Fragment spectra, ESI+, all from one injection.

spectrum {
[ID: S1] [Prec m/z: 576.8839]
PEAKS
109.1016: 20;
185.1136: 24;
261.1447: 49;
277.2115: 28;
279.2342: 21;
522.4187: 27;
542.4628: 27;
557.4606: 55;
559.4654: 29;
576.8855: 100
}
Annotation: Low-mass fragments fit 109.1016 C8H13+. No confident formula. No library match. RT 349 s.

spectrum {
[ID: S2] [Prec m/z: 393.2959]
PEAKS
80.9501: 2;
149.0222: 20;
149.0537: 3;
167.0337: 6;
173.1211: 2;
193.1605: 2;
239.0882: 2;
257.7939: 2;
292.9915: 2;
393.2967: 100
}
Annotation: Tentative composition C22H42NaO4+. A better scan would help confirm this. RT 354 s.

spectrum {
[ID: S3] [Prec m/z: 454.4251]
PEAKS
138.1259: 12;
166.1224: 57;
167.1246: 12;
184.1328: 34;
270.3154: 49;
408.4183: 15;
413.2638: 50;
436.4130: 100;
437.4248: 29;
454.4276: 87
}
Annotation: Tentative composition C28H56NO3+. RT 354 s.
Peak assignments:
  138.1259: C9H16N+
  166.1224: C10H16NO+
  184.1328: C10H18NO2+
  270.3154: C18H40N+
  408.4183: C27H54NO+ loss of CH2O2
  436.4130: C28H54NO2+ loss of H2O
  454.4276: precursor

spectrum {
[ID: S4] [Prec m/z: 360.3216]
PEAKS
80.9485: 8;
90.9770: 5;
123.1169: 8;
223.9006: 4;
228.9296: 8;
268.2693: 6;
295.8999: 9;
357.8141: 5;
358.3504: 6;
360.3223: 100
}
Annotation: The ion is C22H43NNaO+. Another ion of the same compound would help confirm this. RT 356 s.

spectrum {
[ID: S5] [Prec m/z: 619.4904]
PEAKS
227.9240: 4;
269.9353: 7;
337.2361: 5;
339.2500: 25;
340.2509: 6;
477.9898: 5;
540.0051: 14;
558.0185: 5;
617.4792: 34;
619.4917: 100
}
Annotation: Tentative composition C38H67O6+. A better scan would help confirm this. RT 357 s.

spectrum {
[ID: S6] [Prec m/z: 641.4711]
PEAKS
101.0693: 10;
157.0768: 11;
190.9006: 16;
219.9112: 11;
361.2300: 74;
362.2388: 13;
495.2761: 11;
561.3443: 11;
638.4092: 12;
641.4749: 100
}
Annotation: Tentative composition C40H65O6+. A better scan would help confirm this. Much of the strong signal is not assigned to this ion. RT 359 s.

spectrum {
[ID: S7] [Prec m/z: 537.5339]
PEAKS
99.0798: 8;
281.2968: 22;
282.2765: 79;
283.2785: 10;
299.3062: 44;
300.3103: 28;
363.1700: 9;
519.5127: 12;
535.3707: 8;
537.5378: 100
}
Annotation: Tentative composition C34H69N2O2+. RT 360 s.
Candidates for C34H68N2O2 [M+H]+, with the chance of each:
  32% N-[2-(hexadecanoylamino)ethyl]hexadecanamide, CCCCCCCCCCCCCCCC(=O)NCCNC(=O)CCCCCCCCCCCCCCC
  68% none of these
Peak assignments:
  99.0798: C6H11O+
  281.2968: C18H37N2+
  282.2765: C18H36NO+
  299.3062: C18H39N2O+
  537.5378: precursor

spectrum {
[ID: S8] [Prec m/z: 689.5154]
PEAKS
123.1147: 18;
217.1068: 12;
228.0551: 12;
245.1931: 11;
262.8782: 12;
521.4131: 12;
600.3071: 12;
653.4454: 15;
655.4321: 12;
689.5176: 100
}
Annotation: Tentative composition C36H74NaO10+. Another ion of the same compound would help confirm this. RT 360 s.

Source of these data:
Organism: Homo sapiens
Acquired on: maXis
Study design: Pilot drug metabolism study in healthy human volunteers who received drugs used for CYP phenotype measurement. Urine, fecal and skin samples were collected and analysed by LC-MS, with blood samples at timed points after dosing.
Data set: DrugMetabolism
Tags: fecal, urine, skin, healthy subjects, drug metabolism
